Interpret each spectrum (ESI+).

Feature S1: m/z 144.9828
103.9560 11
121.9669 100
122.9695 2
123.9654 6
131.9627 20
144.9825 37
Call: Ion formula probably C5H2N2NaS+. The call may need more than this one scan. Some main peaks are unassigned, so the spectrum may be mixed. Retention time: 10.5 min.

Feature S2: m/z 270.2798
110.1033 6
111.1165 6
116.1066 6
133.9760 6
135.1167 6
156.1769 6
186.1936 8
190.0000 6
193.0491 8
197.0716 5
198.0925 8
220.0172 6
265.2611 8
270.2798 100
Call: Ion formula probably C17H36NO+. This scan alone may not settle the call. Retention time: 10.5 min.

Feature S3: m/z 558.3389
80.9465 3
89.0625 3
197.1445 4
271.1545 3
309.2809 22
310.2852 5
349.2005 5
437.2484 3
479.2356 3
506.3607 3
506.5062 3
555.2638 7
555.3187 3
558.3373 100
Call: Formula: undetermined. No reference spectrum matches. Retention time: 10.6 min.

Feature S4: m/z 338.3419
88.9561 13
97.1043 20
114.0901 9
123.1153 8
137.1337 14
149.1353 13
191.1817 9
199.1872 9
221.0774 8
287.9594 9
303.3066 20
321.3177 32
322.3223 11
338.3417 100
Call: Ion formula C22H44NO+; adduct and structure open. Retention time: 10.6 min.

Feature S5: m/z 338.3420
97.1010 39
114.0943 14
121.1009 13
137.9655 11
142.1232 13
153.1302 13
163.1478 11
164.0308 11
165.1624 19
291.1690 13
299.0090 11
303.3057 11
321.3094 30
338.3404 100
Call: Losses from the precursor: H2O + NH3 to 303.3057. Fragments with one fitting formula: 121.1009 C9H13+, 97.1010 C7H13+. Formula: undetermined. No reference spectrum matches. Retention time: 10.6 min.

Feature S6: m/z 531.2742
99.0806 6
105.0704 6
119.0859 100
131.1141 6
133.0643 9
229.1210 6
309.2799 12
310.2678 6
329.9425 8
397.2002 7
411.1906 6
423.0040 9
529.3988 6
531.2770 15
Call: Fragments with one fitting formula: 119.0859 C9H11+, 105.0704 C8H9+. Formula: undetermined. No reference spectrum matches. Retention time: 10.6 min.

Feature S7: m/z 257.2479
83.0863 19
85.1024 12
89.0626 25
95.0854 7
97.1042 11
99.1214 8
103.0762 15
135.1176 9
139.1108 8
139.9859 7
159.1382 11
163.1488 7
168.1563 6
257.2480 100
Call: Ion formula C16H33O2+; adduct and structure open. Retention time: 10.8 min.

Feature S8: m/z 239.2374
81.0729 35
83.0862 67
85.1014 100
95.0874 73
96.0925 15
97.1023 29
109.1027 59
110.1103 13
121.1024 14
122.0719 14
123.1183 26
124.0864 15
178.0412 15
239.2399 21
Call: Likely formula C16H32O2 ([M+H-H2O]+, ion C16H31O+). This scan alone may not settle the call. Confidence 0.85. Retention time: 10.8 min.
Structure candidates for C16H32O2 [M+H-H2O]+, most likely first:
  Palmitic acid, CCCCCCCCCCCCCCCC(=O)O 42%
  2,3-dimethyltetradecanoic acid, CCCCCCCCCCCC(C)C(C)C(=O)O 3%
  something else 55%
Peak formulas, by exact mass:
  83.0862 = C6H11+ (loss of C10H20O)
  85.1014 = C6H13+ (loss of C10H18O)
  97.1023 = C7H13+ (loss of C9H18O)
  109.1027 = C8H13+ (loss of C8H18O)
  121.1024 = C9H13+ (loss of C7H18O)
  123.1183 = C9H15+ (loss of C7H16O)
  239.2399 = C16H31O+ precursor

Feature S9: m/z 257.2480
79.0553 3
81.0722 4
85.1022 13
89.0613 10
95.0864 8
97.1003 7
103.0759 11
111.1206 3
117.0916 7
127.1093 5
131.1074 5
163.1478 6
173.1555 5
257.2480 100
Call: Ion formula C16H33O2+; adduct and structure open. Retention time: 10.9 min.

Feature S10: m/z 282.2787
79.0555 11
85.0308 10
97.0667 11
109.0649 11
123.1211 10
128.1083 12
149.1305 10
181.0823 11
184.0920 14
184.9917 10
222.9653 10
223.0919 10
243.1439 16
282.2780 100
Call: Fragments with one fitting formula: 128.1083 C7H14NO+, 79.0555 C6H7+. Formula: undetermined. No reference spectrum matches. Retention time: 10.9 min.

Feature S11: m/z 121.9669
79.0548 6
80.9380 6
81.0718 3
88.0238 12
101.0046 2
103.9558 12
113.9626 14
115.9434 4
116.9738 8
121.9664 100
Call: Likely inorganic or metal-containing ion. Confidence 0.80. Retention time: 10.9 min.

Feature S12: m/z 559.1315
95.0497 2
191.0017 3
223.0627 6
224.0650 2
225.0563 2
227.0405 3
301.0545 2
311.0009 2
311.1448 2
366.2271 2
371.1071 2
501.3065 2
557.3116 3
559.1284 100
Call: Formula: undetermined. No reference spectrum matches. Retention time: 10.9 min.

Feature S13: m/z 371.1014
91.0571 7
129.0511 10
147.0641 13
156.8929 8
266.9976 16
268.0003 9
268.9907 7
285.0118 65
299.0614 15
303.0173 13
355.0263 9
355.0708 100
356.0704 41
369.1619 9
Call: Likely siloxane background ion. Confidence 0.95. Retention time: 11.0 min.

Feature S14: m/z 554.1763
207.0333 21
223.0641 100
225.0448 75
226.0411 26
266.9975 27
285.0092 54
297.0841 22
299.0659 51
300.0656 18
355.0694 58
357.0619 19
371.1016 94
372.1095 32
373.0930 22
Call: Likely siloxane background ion. Confidence 0.95. Retention time: 11.0 min.

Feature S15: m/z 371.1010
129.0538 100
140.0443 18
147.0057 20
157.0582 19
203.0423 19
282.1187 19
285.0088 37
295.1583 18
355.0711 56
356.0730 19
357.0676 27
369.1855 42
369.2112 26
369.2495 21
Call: Likely siloxane background ion. This scan alone may not settle the call. Confidence 0.93. Retention time: 11.0 min.

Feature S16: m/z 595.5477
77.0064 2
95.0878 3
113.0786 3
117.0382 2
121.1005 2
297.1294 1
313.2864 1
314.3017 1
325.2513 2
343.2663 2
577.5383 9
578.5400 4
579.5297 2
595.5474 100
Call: Losses from the precursor: H2O to 577.5383. Formula: undetermined. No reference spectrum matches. Retention time: 11.0 min.

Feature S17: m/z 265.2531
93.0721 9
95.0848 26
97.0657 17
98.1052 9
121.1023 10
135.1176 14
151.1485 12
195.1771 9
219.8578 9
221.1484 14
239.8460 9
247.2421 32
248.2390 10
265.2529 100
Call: Likely the lipid FA 18:1 (C18H34O2, [M+H-H2O]+). Retention time: 11.0 min.

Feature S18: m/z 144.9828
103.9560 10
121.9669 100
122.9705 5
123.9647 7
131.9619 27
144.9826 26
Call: Ion formula probably C5H2N2NaS+. The call may need more than this one scan. Some main peaks are unassigned, so the spectrum may be mixed. Retention time: 11.0 min.

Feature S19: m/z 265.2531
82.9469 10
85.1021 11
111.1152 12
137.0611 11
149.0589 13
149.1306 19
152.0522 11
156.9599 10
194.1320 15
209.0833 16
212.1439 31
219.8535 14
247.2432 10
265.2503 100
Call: Losses from the precursor: H2O to 247.2432. Fragments with one fitting formula: 85.1021 C6H13+. Formula: undetermined. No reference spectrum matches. Retention time: 11.0 min.

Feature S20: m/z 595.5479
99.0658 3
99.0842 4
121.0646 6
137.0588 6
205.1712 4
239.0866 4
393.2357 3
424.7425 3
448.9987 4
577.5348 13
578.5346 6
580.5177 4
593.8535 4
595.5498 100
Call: Formula: undetermined. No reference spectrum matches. Retention time: 11.0 min.

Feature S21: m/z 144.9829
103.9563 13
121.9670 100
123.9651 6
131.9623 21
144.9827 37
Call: Ion formula probably C5H2N2NaS+. The call may need more than this one scan. Some main peaks are unassigned, so the spectrum may be mixed. Retention time: 11.0 min.

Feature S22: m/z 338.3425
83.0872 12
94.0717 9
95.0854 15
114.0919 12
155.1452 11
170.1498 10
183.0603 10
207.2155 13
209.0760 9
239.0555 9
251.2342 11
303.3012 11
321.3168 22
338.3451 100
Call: A weak lead: FA 22:1 amide, C22H43NO, [M+H]+. Retention time: 11.0 min.

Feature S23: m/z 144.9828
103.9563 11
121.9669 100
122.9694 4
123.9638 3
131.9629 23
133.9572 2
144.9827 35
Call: Ion formula probably C5H2N2NaS+. The call may need more than this one scan. Some main peaks are unassigned, so the spectrum may be mixed. Retention time: 11.1 min.

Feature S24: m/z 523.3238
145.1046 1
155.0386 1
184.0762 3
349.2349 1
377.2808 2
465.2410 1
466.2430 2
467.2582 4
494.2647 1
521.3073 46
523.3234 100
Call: Ion formula C27H48NaO8+; adduct and structure open. Another ion of the same compound would help confirm this. Retention time: 11.1 min.

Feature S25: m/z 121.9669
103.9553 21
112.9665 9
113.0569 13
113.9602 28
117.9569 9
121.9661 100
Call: Likely inorganic or metal-containing ion. Confidence 0.65. Retention time: 11.1 min.

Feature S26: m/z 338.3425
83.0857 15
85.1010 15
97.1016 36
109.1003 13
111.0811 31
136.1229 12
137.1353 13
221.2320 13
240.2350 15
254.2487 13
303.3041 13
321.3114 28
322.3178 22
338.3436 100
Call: A weak lead: FA 22:1 amide, C22H43NO, [M+H]+. Retention time: 11.1 min.

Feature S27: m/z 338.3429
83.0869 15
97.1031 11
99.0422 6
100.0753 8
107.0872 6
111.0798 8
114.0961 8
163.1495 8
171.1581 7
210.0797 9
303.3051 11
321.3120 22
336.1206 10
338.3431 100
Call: Ion formula probably C22H44NO+. Retention time: 11.2 min.

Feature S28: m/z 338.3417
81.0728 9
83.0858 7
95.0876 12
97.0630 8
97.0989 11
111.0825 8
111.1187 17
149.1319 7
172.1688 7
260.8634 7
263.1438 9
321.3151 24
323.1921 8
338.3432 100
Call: Ion formula probably C22H44NO+. Retention time: 11.2 min.

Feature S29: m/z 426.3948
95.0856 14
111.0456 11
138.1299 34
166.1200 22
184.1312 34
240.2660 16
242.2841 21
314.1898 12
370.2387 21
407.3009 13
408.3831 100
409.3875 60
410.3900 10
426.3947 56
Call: Ion formula probably C26H52NO3+. Retention time: 11.2 min.

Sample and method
Sample origin: Mus musculus
MS platform: maXis 4G
Setting: germ-free
Dose: undiluted
Material: peripheral blood plasma
Extract: methanol
Data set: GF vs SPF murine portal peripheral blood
